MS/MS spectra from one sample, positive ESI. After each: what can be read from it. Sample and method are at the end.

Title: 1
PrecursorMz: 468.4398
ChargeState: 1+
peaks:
  81.070: 0.027
  83.085: 0.016
  84.081: 0.037  # C5H10N+
  85.065: 0.051  # C5H9O+
  102.091: 0.184  # C5H12NO+
  123.117: 0.035  # C9H15+
  311.293: 0.516  # C20H39O2+
  328.320: 0.092  # C20H42NO2+
  368.352: 0.735  # C23H46NO2+
  412.377: 0.016
  468.440: 1.000  # C29H58NO3+ precursor
Likely CCCCCCCCCCCCCCCCCC(=O)OCCN1C(C)(C)CC(O)CC1(C)C or a close isomer (C29H57NO3, [M+H]+). Likely class: Fatty Acyls. Retention time: 6.4 min.
Ranked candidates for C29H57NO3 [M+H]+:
CCCCCCCCCCCCCCCCCC(=O)OCCN1C(C)(C)CC(O)CC1(C)C: 0.71
none of these: 0.29

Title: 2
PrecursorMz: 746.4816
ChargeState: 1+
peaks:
  163.112: 0.171  # C11H15O+
  173.081: 0.120  # C8H13O4+
  184.073: 0.167  # C9H12O4+•
  203.106: 0.112  # C13H15O2+
  219.175: 0.102  # C15H23O+
  259.169: 1.000  # C17H23O2+
  267.122: 0.169  # C14H19O5+
  321.133: 0.214  # C17H21O6+
  339.143: 0.117  # C17H23O7+
  377.196: 0.142  # C21H29O6+
  395.206: 0.120  # C21H31O7+
  487.195: 0.239
  543.257: 0.170
  599.321: 0.215
C42H68NO10+; most likely C42H64O10 as [M+NH4]+. No structure assigned. Likely class: Benzene and substituted derivatives. Retention time: 6.4 min.
Ranked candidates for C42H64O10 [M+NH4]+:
CC(C)(C)c1cc(CCC(=O)OCC(CO)(COC(=O)CCO)COC(=O)CCc2cc(C(C)(C)C)c(O)c(C(C)(C)C)c2)cc(C(C)(C)C)c1O (in silico): 0.06
CC(C)(C)c1cc(CCC(=O)OCC(CO)(COCCC(=O)O)COC(=O)CCc2cc(C(C)(C)C)c(O)c(C(C)(C)C)c2)cc(C(C)(C)C)c1O (in silico): 0.06
none of these: 0.88

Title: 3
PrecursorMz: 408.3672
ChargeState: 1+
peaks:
  87.044: 0.065  # C4H7O2+
  89.060: 0.828
  107.070: 0.065  # C4H11O3+
  133.085: 0.499
  167.092: 0.221  # C6H15O5+
  173.146: 0.052
  182.878: 0.049
  195.122: 1.000  # C8H19O5+
  203.204: 0.073
  390.101: 0.060
  391.343: 0.092  # C22H47O5+ (loss of NH3)
Tentatively 2-[2-[2-(2-tetradecoxyethoxy)ethoxy]ethoxy]ethanol, CCCCCCCCCCCCCCOCCOCCOCCOCCO or a related isomer (C22H46O5, [M+NH4]+). Likely class: Organooxygen compounds. Retention time: 6.4 min.
Ranked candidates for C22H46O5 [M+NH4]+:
2-[2-[2-(2-tetradecoxyethoxy)ethoxy]ethoxy]ethanol, CCCCCCCCCCCCCCOCCOCCOCCOCCO: 0.62
none of these: 0.38

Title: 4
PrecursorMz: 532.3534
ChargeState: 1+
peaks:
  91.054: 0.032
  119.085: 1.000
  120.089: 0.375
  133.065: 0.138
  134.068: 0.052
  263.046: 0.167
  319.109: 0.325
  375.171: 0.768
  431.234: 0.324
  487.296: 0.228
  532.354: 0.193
Losses from the precursor: C2H7N to 487.296. By mass alone: 119.085 C9H11+. Formula: undetermined. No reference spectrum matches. Retention time: 6.4 min.

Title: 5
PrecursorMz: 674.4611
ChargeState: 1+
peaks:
  83.049: 0.098  # C5H7O+
  107.049: 0.122  # C7H7O+ hydroxybenzyl
  149.060: 0.091  # C9H9O2+
  161.081: 0.056  # C7H13O4+
  163.111: 0.282  # C11H15O+
  219.174: 0.140  # C15H23O+
  267.122: 1.000  # C14H19O5+
  323.185: 0.987  # C18H27O5+
  415.174: 0.449
  433.185: 0.247  # C23H29O8+
  471.237: 0.322
  489.247: 0.164  # C27H37O8+
  527.299: 0.398
  545.308: 0.055  # C31H45O8+
[M+NH4]+ of C39H60O8, probably CC(C)(C)c1cc(CCC(=O)OCC(CO)(CO)COC(=O)CCc2cc(C(C)(C)C)c(O)c(C(C)(C)C)c2)cc(C(C)(C)C)c1O. Likely class: Benzene and substituted derivatives. Retention time: 6.5 min.
Ranked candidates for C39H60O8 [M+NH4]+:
CC(C)(C)c1cc(CCC(=O)OCC(CO)(CO)COC(=O)CCc2cc(C(C)(C)C)c(O)c(C(C)(C)C)c2)cc(C(C)(C)C)c1O: 0.77
none of these: 0.23

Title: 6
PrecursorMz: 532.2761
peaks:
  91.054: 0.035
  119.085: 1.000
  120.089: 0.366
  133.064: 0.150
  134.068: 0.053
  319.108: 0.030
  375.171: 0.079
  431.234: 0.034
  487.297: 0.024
By mass alone: 119.085 C9H11+. Candidate ion formulas, none certain: C29H39N3NaO5+ (score 0.10, explains 96%). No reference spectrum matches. Retention time: 6.5 min.

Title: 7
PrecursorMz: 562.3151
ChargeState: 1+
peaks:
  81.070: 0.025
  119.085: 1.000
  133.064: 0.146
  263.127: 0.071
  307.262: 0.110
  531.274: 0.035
Candidate ion formulas, none certain: C34H44NO6+ (score 0.75, explains 100%). If C34H44NO6+: peaks explained: 307.262 C20H35O2+, 263.127 C15H19O4+, 133.064 C9H9O+, 119.085 C9H11+. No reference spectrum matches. Retention time: 6.5 min.

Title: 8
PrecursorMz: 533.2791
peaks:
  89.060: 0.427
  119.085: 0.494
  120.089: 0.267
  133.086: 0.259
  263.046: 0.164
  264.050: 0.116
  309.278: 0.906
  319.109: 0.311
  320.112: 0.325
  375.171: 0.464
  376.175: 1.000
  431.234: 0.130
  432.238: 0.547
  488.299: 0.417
By mass alone: 133.086 C6H13O3+, 119.085 C9H11+, 89.060 C4H9O2+. Commonly read as 133.086 (polyethylene glycol unit), 89.060 (polyethylene glycol unit), though other structures fit. Formula: undetermined. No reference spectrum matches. Retention time: 6.5 min.

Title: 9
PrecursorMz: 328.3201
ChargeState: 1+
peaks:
  81.070: 0.075  # C6H9+
  83.086: 0.049  # C6H11+
  85.101: 0.095  # C6H13+
  95.085: 0.154  # C7H11+
  97.101: 0.062  # C7H13+
  109.101: 0.074  # C8H13+
  111.117: 0.034  # C8H15+
  123.117: 0.028  # C9H15+
  310.309: 0.205  # C20H40NO+ (loss of H2O)
  311.293: 0.688  # C20H39O2+ (loss of NH3)
  328.320: 1.000  # C20H42NO2+ precursor
Likely NAE 18:0, CCCCCCCCCCCCCCCCCC(=O)NCCO or a close isomer (C20H41NO2, [M+H]+). Likely class: Organonitrogen compounds. Retention time: 6.5 min.
Ranked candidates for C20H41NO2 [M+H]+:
NAE 18:0, CCCCCCCCCCCCCCCCCC(=O)NCCO: 0.82
none of these: 0.18

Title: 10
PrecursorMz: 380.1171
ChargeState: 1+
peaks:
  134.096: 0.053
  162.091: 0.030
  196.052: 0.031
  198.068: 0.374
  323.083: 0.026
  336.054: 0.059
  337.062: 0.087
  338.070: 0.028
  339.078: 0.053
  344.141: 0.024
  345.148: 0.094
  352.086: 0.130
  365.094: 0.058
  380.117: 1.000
Losses from the precursor: C2H4 to 352.086. Candidate ion formulas, none certain: C20H24Cl2NO2+ (score 0.60, explains 100%). If right, neutral C20H23Cl2NO2, [M+H]+. If C20H24Cl2NO2+: assigned ions: 352.086 C18H20Cl2NO2+, 344.141 C20H23ClNO2+, 338.070 C17H18Cl2NO2+, 336.054 C17H16Cl2NO2+, 198.068 C10H13ClNO+, 196.052 C10H11ClNO+, 162.091 C10H12NO+, 134.096 C9H12N+. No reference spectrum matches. Retention time: 6.5 min.

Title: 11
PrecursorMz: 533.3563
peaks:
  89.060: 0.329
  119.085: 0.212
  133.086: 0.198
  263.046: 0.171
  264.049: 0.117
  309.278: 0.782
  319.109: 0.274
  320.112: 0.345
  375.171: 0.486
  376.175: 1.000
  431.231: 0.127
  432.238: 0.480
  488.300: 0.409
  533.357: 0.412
Losses from the precursor: C2H7N to 488.300. By mass alone: 133.086 C6H13O3+, 119.085 C9H11+, 89.060 C4H9O2+. Commonly read as 133.086 (polyethylene glycol unit), 89.060 (polyethylene glycol unit), though other structures fit. Formula: undetermined. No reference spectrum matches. Retention time: 6.5 min.

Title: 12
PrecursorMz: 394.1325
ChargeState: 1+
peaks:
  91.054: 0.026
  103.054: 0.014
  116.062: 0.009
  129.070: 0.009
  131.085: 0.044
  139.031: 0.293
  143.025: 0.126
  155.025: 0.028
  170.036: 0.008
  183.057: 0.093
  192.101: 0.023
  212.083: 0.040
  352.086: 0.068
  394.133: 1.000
Losses from the precursor: C3H6 to 352.086. By mass alone: 131.085 C10H11+, 91.054 C7H7+. Candidate ion formulas, none certain: C21H26Cl2NO2+ (score 0.46, explains 100%). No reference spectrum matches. Retention time: 6.7 min.

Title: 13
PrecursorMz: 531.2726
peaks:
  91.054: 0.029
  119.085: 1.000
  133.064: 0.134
Candidate ion formulas, none certain: C33H39O6+ (score 0.78, explains 100%). If right, neutral C33H38O6, [M+H]+. If C33H39O6+: fragment formulas: 133.064 C9H9O+, 119.085 C9H11+. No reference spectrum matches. Retention time: 6.7 min.

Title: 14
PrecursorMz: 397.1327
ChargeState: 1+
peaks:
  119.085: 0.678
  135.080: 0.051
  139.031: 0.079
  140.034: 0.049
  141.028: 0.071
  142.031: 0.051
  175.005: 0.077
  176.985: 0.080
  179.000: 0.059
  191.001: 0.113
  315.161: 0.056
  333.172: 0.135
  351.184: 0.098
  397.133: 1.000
By mass alone: 140.034 C6H6NO3+, 135.080 C9H11O+, 119.085 C9H11+. Formula: undetermined. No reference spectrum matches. Retention time: 6.7 min.

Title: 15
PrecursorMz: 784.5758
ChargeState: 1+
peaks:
  81.070: 0.021
  86.096: 0.022
  89.060: 0.163  # C4H9O2+
  95.085: 0.023
  97.101: 0.023
  133.086: 0.108  # C6H13O3+
  146.981: 0.030
  177.112: 0.027
  184.073: 0.073
  309.278: 1.000  # C20H37O2+
  353.304: 0.022
C40H82NO13+; most likely C40H78O13 as [M+NH4]+. No structure assigned. A better scan would help confirm this. Retention time: 6.7 min.
Ranked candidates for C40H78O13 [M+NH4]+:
CCCCCCCCC=CCCCCCCCC(=O)OCCOCCOCCOCCOCCOCCOCCOCCOCCOCCOCCO (in silico): 0.14
none of these: 0.86

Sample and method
Organism or sample type: Homo sapiens
MS platform: Q Exactive
Preparation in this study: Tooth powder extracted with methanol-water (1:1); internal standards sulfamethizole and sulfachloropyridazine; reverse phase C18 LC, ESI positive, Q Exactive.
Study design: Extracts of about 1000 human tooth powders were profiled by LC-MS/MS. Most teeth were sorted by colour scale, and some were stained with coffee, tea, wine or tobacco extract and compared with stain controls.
Extract: methanol-water (1:1)
Clinical group: no disease reported
Material: tooth powder
Method: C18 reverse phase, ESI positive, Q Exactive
Dataset: phase2 1000 teeth
Repository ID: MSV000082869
